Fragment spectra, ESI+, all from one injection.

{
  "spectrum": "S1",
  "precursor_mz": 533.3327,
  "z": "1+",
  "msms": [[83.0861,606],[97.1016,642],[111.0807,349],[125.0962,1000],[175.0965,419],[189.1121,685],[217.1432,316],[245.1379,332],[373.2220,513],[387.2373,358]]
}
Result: Tentative composition C27H49O10+. Retention 4.5 min.

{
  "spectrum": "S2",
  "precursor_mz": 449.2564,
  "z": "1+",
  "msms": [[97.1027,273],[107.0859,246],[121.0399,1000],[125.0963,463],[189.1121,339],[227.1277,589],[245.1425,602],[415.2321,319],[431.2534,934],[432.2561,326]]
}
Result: Tentative composition C20H42NaO7S+. This spectrum alone may not be enough to confirm it. Retention 4.5 min.

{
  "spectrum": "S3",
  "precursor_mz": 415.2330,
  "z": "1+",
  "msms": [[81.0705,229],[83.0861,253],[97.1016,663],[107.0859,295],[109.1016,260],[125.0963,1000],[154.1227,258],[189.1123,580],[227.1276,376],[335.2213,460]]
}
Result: The ion is C21H35O8+. This scan alone may not settle the call. Estimated probability 0.92. Retention 4.5 min.

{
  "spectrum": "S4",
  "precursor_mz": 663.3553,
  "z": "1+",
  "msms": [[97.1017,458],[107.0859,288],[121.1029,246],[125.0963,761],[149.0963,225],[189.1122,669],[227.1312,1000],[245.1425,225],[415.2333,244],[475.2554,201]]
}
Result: Likely formula C32H54O14 ([M+H]+, ion C32H55O14+). Estimated probability 0.89. Retention 4.5 min.

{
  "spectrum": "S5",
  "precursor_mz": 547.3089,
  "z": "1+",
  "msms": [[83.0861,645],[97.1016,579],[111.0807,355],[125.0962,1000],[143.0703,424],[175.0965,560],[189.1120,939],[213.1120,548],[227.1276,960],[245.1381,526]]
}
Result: Tentative composition C27H47O11+. Retention 4.5 min.

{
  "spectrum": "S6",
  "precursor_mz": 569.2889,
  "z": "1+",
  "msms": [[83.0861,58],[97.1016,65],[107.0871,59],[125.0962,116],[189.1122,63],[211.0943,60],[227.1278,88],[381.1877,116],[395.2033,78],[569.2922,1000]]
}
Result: By mass alone: 97.1016 C7H13+, 83.0861 C6H11+. Retention 4.5 min.

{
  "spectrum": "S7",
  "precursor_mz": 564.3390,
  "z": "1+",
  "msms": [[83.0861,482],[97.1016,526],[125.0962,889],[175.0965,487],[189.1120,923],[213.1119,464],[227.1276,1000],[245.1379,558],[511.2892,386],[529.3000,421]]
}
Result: Peaks explained: 245.1379 C12H21O5+, 227.1276 C12H19O4+, 189.1120 C9H17O4+, 175.0965 C8H15O4+, 97.1016 C7H13+, 83.0861 C6H11+. Tentative composition C27H50NO11+. Retention 4.5 min.

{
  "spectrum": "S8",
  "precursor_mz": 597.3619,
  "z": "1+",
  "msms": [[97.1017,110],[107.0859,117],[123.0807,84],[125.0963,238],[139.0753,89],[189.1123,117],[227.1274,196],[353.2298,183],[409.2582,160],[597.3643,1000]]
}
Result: By mass alone: 107.0859 C8H11+, 97.1017 C7H13+. Retention 4.5 min.

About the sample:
Listed for the study as a whole: Homo sapiens, environmental samples
MS platform: Orbitrap (Q-Exactive)
Preparation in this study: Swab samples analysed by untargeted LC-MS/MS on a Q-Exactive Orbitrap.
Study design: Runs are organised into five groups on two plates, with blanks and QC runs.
Material: swab
MassIVE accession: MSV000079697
